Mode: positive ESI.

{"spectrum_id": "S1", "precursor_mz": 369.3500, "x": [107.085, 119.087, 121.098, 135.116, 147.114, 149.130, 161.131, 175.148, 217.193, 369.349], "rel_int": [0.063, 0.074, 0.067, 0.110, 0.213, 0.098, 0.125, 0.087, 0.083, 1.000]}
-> Main product ions: 161.131 C12H17+, 147.114 C11H15+. [M+H-H2O]+ of C27H46O; probably Cholesterol, CC(C)CCCC(C)C1CCC2C3CC=C4CC(O)CCC4(C)C3CCC12C or a near isomer. Class: Steroids and steroid derivatives. Eluted at 13.2 min.
Possible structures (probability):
  Cholesterol, CC(C)CCCC(C)C1CCC2C3CC=C4CC(O)CCC4(C)C3CCC12C as [M+H-H2O]+ (17%)
  CCCCCCC(C)C1CCC2C3CC=C4CC(O)CCC4(C)C3CCC12C as [M+H-H2O]+ (7%)
  CC(CCC(C)(C)C)C1CCC2C3CC=C4CC(O)CCC4(C)C3CCC12C as [M+H-H2O]+ (6%)
  CCC(CC)CC(C)C1CCC2C3CC=C4CC(O)CCC4(C)C3CCC12C as [M+H-H2O]+ (5%)
  CC(C)CCCC(C)C1CCC2C3C=CC4=CCCCC4(C)C3CCC12C as [M+H]+ (5%)
  not listed (60%)

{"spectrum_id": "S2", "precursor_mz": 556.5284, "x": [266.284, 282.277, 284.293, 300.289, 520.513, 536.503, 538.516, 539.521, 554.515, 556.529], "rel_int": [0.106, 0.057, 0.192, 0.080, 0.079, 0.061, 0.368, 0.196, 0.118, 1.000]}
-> Precursor loses H2O to 538.516. Peaks explained: 538.516 C34H68NO3+, 300.289 C18H38NO2+, 284.293 C18H38NO+, 282.277 C18H36NO+, 266.284 C18H36N+. C34H70NO4+; most likely C34H69NO4 as [M+H]+. No structure assigned. Eluted at 13.3 min.

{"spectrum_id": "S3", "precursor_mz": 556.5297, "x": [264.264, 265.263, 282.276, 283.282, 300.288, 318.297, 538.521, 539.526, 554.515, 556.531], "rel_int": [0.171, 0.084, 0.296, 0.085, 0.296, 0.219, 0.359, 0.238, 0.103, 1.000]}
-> Precursor loses H2O to 538.521. Peaks explained: 538.521 C34H68NO3+, 318.297 C18H40NO3+, 300.288 C18H38NO2+, 282.276 C18H36NO+. Likely the lipid Cer 34:0;O3 (C34H69NO4, [M+H]+). Eluted at 13.3 min.

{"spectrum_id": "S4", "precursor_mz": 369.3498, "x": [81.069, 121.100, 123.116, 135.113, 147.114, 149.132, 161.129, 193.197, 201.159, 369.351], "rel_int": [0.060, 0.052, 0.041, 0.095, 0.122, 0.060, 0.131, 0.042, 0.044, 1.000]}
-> Fragments: 149.132 C11H17+, 147.114 C11H15+. Best ion formula, uncertain: C27H45+. Eluted at 13.3 min.

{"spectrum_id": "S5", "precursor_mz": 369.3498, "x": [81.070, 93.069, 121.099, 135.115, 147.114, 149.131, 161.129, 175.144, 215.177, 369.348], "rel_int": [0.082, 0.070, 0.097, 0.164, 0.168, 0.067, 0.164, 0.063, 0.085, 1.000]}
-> Fragment formulas: 215.177 C16H23+, 147.114 C11H15+, 135.115 C10H15+, 121.099 C9H13+. [M+H-H2O]+ of C27H46O; probably Cholesterol, CC(C)CCCC(C)C1CCC2C3CC=C4CC(O)CCC4(C)C3CCC12C or a near isomer. Class: Steroids and steroid derivatives. Eluted at 13.3 min.
Possible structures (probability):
  Cholesterol, CC(C)CCCC(C)C1CCC2C3CC=C4CC(O)CCC4(C)C3CCC12C as [M+H-H2O]+ (25%)
  5-beta-cholestan-3-beta,6-beta-diol, CC(C)CCCC(C)C1CCC2C3CC(O)C4CC(O)CCC4(C)C3CCC12C as [M+H-2H2O]+ (14%)
  CCCCCCC(C)C1CCC2C3CC=C4CC(O)CCC4(C)C3CCC12C as [M+H-H2O]+ (9%)
  CC(C)C(C)CCCC1CCC2C3CC=C4CC(O)CCC4(C)C3CCC12C as [M+H-H2O]+ (5%)
  not listed (47%)

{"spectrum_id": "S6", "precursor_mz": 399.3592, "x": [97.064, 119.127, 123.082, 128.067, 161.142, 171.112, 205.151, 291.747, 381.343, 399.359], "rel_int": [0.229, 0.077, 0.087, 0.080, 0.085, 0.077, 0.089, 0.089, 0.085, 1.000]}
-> Ion formula C28H47O+; adduct and structure open. A better scan would help confirm this. Eluted at 13.3 min.

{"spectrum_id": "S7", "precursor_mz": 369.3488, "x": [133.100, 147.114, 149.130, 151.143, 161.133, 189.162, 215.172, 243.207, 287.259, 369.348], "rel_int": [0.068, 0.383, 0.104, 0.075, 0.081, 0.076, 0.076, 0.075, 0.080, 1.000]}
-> Assigned ions: 189.162 C14H21+, 149.130 C11H17+, 147.114 C11H15+. Best ion formula, uncertain: C27H45+. Eluted at 13.3 min.

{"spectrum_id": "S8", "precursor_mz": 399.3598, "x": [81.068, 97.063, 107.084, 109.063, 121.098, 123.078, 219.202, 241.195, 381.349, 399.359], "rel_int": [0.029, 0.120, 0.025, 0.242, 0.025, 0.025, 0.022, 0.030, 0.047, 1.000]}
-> Precursor loses H2O to 381.349. Peaks explained: 109.063 C7H9O+, 97.063 C6H9O+. C28H47O+; most likely C28H46O as [M+H]+. No structure assigned. Class: Steroids and steroid derivatives. Eluted at 13.3 min.
Possible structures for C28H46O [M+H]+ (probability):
  CCC(C)CCCC(C)C1CCC2C3CCC4=CC(=O)CCC4(C)C3CCC12C (31%)
  campest-4-en-3-one, CC(C)C(C)CCC(C)C1CCC2C3CCC4=CC(=O)CCC4(C)C3CCC12C (13%)
  CCC(CCCC(C)C)C1CCC2C3CCC4=CC(=O)CCC4(C)C3CCC12C (7%)
  CC(C)CCCC(C)C1CCC2C3C(C)CC4=CC(=O)CCC4(C)C3CCC12C (6%)
  CCC(CCCC1CCC2C3CCC4=CC(=O)CCC4(C)C3CCC12C)C(C)C (3%)
  not listed (40%)

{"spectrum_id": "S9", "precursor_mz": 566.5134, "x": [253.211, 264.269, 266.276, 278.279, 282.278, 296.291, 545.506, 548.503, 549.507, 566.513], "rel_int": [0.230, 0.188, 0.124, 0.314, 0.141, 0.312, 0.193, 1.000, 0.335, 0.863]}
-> Precursor loses H2O to 548.503. Peaks explained: 548.503 C35H66NO3+, 296.291 C19H38NO+, 278.279 C19H36N+. Tentatively the lipid Cer 35:2;O3 (C35H67NO4, [M+H]+). Eluted at 13.3 min.

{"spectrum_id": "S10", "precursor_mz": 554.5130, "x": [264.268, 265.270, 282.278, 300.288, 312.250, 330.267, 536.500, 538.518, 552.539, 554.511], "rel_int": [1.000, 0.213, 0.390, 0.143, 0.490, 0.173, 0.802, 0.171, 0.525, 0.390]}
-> Precursor loses H2O to 536.500. C34H68NO4+; most likely C34H67NO4 as [M+H]+. No structure assigned. Class: Sphingolipids. Eluted at 13.4 min.

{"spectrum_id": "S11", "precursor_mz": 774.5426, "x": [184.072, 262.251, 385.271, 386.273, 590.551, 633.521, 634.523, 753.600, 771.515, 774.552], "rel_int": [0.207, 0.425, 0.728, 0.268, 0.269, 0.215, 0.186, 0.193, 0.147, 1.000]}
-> Precursor loses C2H8NO4P to 633.521. Eluted at 13.4 min.

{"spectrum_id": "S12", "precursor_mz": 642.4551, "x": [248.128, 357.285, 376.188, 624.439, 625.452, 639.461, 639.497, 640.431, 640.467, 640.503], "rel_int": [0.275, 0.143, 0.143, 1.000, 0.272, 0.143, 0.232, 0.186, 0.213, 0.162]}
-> Precursor loses H2O to 624.439. Tentative formulas, best first: C35H64NO9+, score 0.19. Eluted at 13.4 min.

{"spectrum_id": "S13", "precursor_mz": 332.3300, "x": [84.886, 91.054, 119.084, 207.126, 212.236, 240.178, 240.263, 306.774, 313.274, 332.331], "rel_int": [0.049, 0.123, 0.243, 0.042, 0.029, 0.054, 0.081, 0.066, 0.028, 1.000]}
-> [M]+ of C23H42N; a weak lead is Benzyl-dimethyl-tetradecylammonium, CCCCCCCCCCCCCC[N+](C)(C)Cc1ccccc1 or something close to it. A better scan would help confirm this. Eluted at 13.4 min.
Possible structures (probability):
  Benzyl-dimethyl-tetradecylammonium, CCCCCCCCCCCCCC[N+](C)(C)Cc1ccccc1 as [M]+ (57%)
  N-(1-phenylpropan-2-yl)tetradecan-1-amine, CCCCCCCCCCCCCCNC(C)Cc1ccccc1 as [M+H]+ (5%)
  Piptamine(antibiotic), CCCCCCCCCCCCCCCN(C)Cc1ccccc1 as [M+H]+ (4%)
  not listed (34%)

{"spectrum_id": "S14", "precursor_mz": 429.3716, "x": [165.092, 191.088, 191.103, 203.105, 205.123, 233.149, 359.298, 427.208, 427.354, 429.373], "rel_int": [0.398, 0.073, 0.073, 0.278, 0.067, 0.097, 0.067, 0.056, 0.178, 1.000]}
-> Fragment formulas: 233.149 C15H21O2+, 205.123 C13H17O2+, 203.105 C13H15O2+. Best ion formula, uncertain: C29H49O2+. Eluted at 13.4 min.

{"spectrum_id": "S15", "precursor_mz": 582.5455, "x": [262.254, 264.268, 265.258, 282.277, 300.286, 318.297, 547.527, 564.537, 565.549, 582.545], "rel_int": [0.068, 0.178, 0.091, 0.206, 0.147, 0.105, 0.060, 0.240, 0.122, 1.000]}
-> Precursor loses H2O to 564.537. Fragments: 282.277 C18H36NO+, 264.268 C18H34N+. Best ion formula, uncertain: C36H72NO4+. Eluted at 13.4 min.

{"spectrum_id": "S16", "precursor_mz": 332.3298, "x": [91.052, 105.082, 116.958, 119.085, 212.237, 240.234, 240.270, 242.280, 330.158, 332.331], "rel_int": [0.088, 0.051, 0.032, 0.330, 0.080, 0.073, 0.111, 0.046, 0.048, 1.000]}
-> [M]+ of C23H42N; a weak lead is Benzyl-dimethyl-tetradecylammonium, CCCCCCCCCCCCCC[N+](C)(C)Cc1ccccc1 or something close to it. Class: Benzene and substituted derivatives. A better scan would help confirm this. Eluted at 13.4 min.
Possible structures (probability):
  Benzyl-dimethyl-tetradecylammonium, CCCCCCCCCCCCCC[N+](C)(C)Cc1ccccc1 as [M]+ (57%)
  N-(1-phenylpropan-2-yl)tetradecan-1-amine, CCCCCCCCCCCCCCNC(C)Cc1ccccc1 as [M+H]+ (5%)
  Piptamine(antibiotic), CCCCCCCCCCCCCCCN(C)Cc1ccccc1 as [M+H]+ (4%)
  not listed (34%)

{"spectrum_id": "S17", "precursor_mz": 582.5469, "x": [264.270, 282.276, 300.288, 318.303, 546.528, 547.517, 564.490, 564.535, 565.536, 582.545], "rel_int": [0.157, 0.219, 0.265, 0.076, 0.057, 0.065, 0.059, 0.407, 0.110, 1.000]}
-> Precursor loses H2O to 564.535, 2 H2O to 546.528. Main product ions: 564.535 C36H70NO3+, 300.288 C18H38NO2+, 282.276 C18H36NO+. Best ion formula, uncertain: C36H72NO4+. Class: Sphingolipids. Eluted at 13.5 min.

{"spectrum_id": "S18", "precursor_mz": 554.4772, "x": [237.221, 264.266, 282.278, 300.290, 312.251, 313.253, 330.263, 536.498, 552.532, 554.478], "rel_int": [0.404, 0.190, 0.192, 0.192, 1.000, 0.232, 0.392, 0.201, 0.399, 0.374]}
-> Main product ions: 330.263 C18H36NO4+, 312.251 C18H34NO3+, 237.221 C16H29O+. [M+H]+ of C33H63NO5; a weak lead is CC(C)CCCCCCCCCCCC(=O)OC(CCCCCCCCCCC(C)C)CC(=O)NCC(=O)O or something close to it. Class: Carboxylic acids and derivatives. Eluted at 13.5 min.
Possible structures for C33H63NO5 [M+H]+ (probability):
  CC(C)CCCCCCCCCCCC(=O)OC(CCCCCCCCCCC(C)C)CC(=O)NCC(=O)O (14%)
  Topostin B-553, CCCCCCCCCCCCCC(CC(=O)NCC(=O)O)OC(=O)CCCCCCCCCCCC(C)C (10%)
  not listed (76%)

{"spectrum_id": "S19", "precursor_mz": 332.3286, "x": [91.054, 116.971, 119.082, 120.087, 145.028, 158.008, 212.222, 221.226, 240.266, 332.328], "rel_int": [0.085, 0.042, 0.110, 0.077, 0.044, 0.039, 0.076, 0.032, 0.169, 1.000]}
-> Fragment formulas: 240.266 C16H34N+, 221.226 C16H29+, 91.054 C7H7+. [M]+ of C23H42N; a weak lead is Benzyl-dimethyl-tetradecylammonium, CCCCCCCCCCCCCC[N+](C)(C)Cc1ccccc1 or something close to it. Eluted at 13.5 min.

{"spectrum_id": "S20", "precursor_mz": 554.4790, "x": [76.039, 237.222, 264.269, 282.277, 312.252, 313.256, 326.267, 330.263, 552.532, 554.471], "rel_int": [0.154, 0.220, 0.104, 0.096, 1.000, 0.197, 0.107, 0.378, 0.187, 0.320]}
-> Main product ions: 330.263 C18H36NO4+, 326.267 C19H36NO3+, 312.252 C18H34NO3+, 76.039 C2H6NO2+. [M+H]+ of C33H63NO5; a weak lead is CC(C)CCCCCCCCCCCC(=O)OC(CCCCCCCCCCC(C)C)CC(=O)NCC(=O)O or something close to it. Class: Carboxylic acids and derivatives. Eluted at 13.5 min.
Possible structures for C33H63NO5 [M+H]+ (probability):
  Topostin B-553, CCCCCCCCCCCCCC(CC(=O)NCC(=O)O)OC(=O)CCCCCCCCCCCC(C)C (17%)
  CC(C)CCCCCCCCCCCC(=O)OC(CCCCCCCCCCC(C)C)CC(=O)NCC(=O)O (14%)
  not listed (69%)

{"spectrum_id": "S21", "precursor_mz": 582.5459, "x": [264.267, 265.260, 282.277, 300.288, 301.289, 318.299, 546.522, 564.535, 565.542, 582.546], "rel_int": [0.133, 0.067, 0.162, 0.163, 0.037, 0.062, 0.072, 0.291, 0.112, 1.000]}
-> Precursor loses H2O to 564.535, 2 H2O to 546.522. Ion formula C36H72NO4+; adduct and structure open. A better scan would help confirm this. Eluted at 13.5 min.

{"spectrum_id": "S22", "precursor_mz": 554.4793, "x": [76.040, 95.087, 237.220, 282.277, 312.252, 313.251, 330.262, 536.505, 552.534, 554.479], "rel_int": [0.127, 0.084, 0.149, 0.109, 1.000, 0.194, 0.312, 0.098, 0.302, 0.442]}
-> Fragments: 330.262 C18H36NO4+, 312.252 C18H34NO3+, 237.220 C16H29O+. [M+H]+ of C33H63NO5; a weak lead is CC(C)CCCCCCCCCCCC(=O)OC(CCCCCCCCCCC(C)C)CC(=O)NCC(=O)O or something close to it. Class: Carboxylic acids and derivatives. Eluted at 13.5 min.
Possible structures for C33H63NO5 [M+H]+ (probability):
  Topostin B-553, CCCCCCCCCCCCCC(CC(=O)NCC(=O)O)OC(=O)CCCCCCCCCCCC(C)C (17%)
  CC(C)CCCCCCCCCCCC(=O)OC(CCCCCCCCCCC(C)C)CC(=O)NCC(=O)O (14%)
  not listed (69%)

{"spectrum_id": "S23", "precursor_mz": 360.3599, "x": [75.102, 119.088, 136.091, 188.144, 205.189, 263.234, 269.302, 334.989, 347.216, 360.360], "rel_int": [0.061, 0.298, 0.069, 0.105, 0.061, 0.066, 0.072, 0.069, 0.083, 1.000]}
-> Best ion formula, uncertain: C25H46N+. Eluted at 13.5 min.

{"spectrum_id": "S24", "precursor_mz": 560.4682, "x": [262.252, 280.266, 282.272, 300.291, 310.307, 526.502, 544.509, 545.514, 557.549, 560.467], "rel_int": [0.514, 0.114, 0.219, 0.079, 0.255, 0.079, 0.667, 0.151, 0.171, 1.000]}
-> Not annotated. Eluted at 13.5 min.

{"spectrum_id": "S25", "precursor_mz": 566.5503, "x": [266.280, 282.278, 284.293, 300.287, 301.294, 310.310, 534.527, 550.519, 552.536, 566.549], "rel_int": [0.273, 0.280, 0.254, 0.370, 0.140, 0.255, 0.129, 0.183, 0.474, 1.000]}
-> Best ion formula, uncertain: C36H72NO3+. A better scan would help confirm this. Eluted at 13.5 min.

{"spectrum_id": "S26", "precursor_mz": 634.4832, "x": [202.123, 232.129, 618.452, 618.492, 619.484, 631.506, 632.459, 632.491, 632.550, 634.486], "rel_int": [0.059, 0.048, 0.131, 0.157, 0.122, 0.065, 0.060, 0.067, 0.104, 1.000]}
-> Not annotated. Eluted at 13.5 min.

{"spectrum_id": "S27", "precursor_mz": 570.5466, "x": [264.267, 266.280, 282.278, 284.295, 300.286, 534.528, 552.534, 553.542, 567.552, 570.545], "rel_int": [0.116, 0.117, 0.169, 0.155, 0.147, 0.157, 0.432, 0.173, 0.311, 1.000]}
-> Precursor loses H2O to 552.534. Fragment formulas: 552.534 C35H70NO3+, 284.295 C18H38NO+, 282.278 C18H36NO+. Best ion formula, uncertain: C35H72NO4+. Eluted at 13.6 min.

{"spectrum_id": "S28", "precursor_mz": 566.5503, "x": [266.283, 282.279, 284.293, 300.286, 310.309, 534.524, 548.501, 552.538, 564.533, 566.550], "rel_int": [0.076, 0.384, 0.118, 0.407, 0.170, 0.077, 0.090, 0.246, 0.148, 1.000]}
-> Precursor loses CH4O to 534.524. Best ion formula, uncertain: C36H72NO3+. Eluted at 13.6 min.
Possible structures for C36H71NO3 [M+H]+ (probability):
  CCCCCCCCCCCCCCCCCC(=O)NCCCCCCCCCCCCCCCCCC(=O)O (20%)
  not listed (80%)

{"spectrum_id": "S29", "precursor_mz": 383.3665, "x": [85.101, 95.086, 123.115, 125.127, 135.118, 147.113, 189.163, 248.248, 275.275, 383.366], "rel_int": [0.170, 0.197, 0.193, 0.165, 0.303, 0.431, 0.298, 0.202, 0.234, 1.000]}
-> Main product ions: 189.163 C14H21+, 123.115 C9H15+, 95.086 C7H11+, 85.101 C6H13+. Best ion formula, uncertain: C28H47+. Eluted at 13.6 min.

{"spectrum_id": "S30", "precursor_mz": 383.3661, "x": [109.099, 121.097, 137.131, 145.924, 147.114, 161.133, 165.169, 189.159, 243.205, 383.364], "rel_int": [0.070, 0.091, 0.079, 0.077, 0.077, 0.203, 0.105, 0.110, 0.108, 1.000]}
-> Assigned ions: 161.133 C12H17+, 147.114 C11H15+, 137.131 C10H17+. Best ion formula, uncertain: C28H47+. Eluted at 13.6 min.

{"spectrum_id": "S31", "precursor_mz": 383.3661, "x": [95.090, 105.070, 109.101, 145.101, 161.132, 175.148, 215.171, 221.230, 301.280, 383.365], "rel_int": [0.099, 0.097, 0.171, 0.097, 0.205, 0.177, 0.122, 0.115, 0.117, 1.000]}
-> Main product ions: 175.148 C13H19+, 161.132 C12H17+. Best ion formula, uncertain: C28H47+. Eluted at 13.6 min.

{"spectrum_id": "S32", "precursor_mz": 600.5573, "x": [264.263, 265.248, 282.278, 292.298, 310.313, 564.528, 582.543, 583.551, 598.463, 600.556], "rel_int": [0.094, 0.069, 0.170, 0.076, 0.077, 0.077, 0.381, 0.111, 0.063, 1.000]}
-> Precursor loses H2O to 582.543. Peaks explained: 582.543 C36H72NO4+, 282.278 C18H36NO+. C36H74NO5+; most likely C36H73NO5 as [M+H]+. No structure assigned. Class: Sphingolipids. Eluted at 13.6 min.

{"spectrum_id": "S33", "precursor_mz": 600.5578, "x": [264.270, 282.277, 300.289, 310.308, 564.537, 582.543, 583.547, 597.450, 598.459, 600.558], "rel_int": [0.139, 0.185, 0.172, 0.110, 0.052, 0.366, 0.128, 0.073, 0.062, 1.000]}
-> Precursor loses H2O to 582.543, 2 H2O to 564.537. Assigned ions: 582.543 C36H72NO4+, 282.277 C18H36NO+. Tentatively the lipid Cer 36:0;O4 (C36H73NO5, [M+H]+). Eluted at 13.7 min.

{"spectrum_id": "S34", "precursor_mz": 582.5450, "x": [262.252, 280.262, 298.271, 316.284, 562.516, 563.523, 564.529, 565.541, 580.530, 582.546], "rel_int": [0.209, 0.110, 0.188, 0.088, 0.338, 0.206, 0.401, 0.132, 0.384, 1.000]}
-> Precursor loses H2O to 564.529. Main product ions: 564.529 C36H70NO3+, 316.284 C18H38NO3+, 298.271 C18H36NO2+, 280.262 C18H34NO+, 262.252 C18H32N+. Best ion formula, uncertain: C36H72NO4+. Eluted at 13.7 min.

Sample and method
Species: Mus musculus
Mass spectrometer: maXis
Preparation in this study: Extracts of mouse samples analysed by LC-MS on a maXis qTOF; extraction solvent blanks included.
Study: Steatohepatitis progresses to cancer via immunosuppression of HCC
